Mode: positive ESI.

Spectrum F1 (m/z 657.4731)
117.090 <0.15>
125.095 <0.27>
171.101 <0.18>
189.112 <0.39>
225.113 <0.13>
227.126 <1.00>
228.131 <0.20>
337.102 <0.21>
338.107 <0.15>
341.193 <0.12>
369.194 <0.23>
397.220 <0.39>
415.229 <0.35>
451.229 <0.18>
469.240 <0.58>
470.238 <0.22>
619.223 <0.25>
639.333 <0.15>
Tentative composition C33H69O12+. The call may need more than this one scan. Retention time: 6.0 min.

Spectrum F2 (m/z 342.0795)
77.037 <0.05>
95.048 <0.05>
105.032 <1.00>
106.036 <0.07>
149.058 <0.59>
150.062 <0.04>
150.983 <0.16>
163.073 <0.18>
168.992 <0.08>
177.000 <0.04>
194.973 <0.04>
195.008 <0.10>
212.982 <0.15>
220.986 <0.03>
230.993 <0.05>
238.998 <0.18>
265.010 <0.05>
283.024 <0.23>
Reads as calcium adduct ion (CaC17H19N2OCl+). (p = 0.55). Retention time: 6.0 min.

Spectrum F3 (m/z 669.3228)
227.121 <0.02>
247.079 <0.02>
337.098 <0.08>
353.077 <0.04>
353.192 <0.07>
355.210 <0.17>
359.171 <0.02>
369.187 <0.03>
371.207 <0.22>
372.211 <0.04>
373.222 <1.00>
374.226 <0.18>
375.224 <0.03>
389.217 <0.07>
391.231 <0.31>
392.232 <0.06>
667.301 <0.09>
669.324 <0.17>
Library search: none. Ranked ion formulas (unconfirmed): C37H50O9P+, score 0.24. Retention time: 6.1 min.

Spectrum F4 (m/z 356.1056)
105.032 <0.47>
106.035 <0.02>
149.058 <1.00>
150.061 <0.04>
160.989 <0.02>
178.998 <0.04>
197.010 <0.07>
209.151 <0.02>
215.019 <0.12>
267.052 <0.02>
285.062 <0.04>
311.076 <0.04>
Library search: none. Ranked ion formulas (unconfirmed): C15H19FN3O4S+, score 0.46; C12H19N3NaO8+, score 0.34. Retention time: 6.1 min.

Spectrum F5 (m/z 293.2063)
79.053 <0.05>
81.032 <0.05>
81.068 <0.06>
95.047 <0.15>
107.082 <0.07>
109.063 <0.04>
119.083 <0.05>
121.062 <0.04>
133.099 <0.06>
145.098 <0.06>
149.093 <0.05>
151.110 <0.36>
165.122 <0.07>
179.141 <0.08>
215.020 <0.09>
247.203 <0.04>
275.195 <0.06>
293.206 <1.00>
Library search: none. No formula scored well. Losses from the precursor: H2O to 275.195, CH2O2 to 247.203. Retention time: 6.2 min.

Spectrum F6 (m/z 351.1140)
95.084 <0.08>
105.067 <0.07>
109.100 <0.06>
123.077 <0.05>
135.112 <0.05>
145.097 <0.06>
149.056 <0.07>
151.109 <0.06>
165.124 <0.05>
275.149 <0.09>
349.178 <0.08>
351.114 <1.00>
Fragments: 149.056 C7H10NaO2+, 145.097 C6H13N2O2+. Tentative composition C18H20N2NaO2S+. (p = 0.66). Retention time: 6.3 min.

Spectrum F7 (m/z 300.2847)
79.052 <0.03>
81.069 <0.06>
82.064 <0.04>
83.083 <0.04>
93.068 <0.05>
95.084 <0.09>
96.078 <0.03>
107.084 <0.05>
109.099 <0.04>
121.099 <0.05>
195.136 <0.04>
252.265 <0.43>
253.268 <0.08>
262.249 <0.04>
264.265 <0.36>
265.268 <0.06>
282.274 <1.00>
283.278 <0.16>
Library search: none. No formula scored well. Losses from the precursor: H2O to 282.274, 2 H2O to 264.265. Retention time: 6.3 min.

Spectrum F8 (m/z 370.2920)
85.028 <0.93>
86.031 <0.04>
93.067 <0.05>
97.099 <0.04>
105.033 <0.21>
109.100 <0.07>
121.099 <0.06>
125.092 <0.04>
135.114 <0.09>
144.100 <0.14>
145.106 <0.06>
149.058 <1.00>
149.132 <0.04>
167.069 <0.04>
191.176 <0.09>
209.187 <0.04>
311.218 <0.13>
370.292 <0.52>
Composition C21H40NO4+; not identified further. A better scan would help confirm this. Retention time: 6.0 min.

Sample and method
Organism or sample type: Homo sapiens
MS platform: maXis
Preparation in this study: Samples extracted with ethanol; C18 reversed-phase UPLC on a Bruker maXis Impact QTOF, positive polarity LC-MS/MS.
Clinical group: healthy late preterm infant
Material: feces
Method: C18 RP-UPLC maXis Impact positive mode
